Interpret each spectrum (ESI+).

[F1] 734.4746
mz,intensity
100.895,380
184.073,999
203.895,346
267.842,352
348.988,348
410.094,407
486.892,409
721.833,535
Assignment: Best ion formula, uncertain: C41H69NO8P+. Some main peaks are unassigned, so the spectrum may be mixed. tR 2.7 min. Collision energy 30.

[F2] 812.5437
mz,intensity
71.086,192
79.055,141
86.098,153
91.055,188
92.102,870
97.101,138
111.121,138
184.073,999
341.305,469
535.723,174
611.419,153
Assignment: A weak lead: PS 38:4, C44H78NO10P, [M+H]+. tR 2.9 min. Collision energy 30.

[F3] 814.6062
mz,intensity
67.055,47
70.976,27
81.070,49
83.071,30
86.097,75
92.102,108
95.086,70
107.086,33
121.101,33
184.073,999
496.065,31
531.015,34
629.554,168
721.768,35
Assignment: No confident match or formula. tR 2.9 min. Collision energy 30.

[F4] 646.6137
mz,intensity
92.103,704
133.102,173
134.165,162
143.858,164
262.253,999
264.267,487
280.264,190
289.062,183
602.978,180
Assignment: Ion C42H80NO3+, likely [M+H]+ of C42H79NO3; structure open. tR 3.3 min. Collision energy 30.

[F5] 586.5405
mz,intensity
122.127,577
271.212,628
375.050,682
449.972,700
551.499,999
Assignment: Best ion formula, uncertain: C35H72NO5+. Some main peaks are unassigned, so the spectrum may be mixed. tR 3.3 min. Collision energy 30.

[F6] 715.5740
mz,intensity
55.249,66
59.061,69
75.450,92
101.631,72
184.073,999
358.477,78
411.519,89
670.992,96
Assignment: Likely the lipid SM 35:2;O2 (C40H79N2O6P, [M+H]+). tR 2.8 min. Collision energy 30.

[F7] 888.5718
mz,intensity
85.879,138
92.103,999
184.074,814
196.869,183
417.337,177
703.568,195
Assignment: Best ion formula, uncertain: C50H83NO10P+. This scan alone may not settle the call. Some main peaks are unassigned, so the spectrum may be mixed. tR 2.8 min. Collision energy 30.

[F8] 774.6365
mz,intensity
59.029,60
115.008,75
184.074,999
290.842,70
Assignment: Ion C44H89NO7P+, likely [M+H]+ of C44H88NO7P; structure open. Likely class: Glycerophospholipids. tR 3.2 min. Collision energy 30.

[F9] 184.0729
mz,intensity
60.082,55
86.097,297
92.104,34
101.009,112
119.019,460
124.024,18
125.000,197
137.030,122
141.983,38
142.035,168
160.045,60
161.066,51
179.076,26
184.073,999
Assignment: Composition C5H15NO4P+; not identified further. May be an in-source fragment. tR 3.0 min. Collision energy 30.

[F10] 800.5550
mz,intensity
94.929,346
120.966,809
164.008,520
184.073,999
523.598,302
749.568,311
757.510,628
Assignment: Composition C45H80NNaO7P+; not identified further. Another ion of the same compound would help confirm this. tR 3.1 min. Collision energy 30.

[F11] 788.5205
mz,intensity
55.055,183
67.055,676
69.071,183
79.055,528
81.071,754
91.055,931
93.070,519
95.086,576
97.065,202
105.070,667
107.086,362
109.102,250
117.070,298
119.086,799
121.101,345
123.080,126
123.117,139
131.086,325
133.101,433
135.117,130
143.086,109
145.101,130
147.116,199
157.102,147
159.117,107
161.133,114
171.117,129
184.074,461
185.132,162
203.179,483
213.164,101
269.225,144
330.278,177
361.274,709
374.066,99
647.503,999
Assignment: Composition C45H75NO8P+; not identified further. Likely class: Glycerophospholipids. tR 2.9 min. Collision energy 30.

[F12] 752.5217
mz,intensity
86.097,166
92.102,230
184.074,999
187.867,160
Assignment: Best ion formula, uncertain: C40H76NNaO8P+. Another ion of the same compound would help confirm this. tR 2.7 min. Collision energy 30.

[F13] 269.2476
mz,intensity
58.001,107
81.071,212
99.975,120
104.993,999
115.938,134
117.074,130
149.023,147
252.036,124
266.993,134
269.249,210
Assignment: Best ion formula, uncertain: C17H33O2+. This scan alone may not settle the call. Some main peaks are unassigned, so the spectrum may be mixed. The spectrum may be mixed. tR 3.3 min. Collision energy 30.

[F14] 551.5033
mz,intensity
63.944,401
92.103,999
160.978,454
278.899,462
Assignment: Best ion formula, uncertain: C35H67O4+. Some main peaks are unassigned, so the spectrum may be mixed. tR 3.3 min. Collision energy 30.

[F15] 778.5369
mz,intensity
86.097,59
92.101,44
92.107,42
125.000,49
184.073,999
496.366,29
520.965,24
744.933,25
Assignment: Composition C42H78NNaO8P+; not identified further. Likely class: Glycerophospholipids. Another ion of the same compound would help confirm this. tR 2.8 min. Collision energy 30.

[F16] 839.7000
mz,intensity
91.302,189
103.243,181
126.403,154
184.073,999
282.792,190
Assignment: Ion C49H96N2O6P+, likely [M+H]+ of C49H95N2O6P; structure open. This scan alone may not settle the call. tR 3.3 min. Collision energy 30.

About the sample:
Organism or sample type: Homo sapiens
Acquired on: Thermo Q Exactive Orbitrap
Sample: extract: MeOH:MeCN:H2O (5:3:2); material: cultured CD34+-derived reticulocytes; method: lipidomics, positive mode
Dataset: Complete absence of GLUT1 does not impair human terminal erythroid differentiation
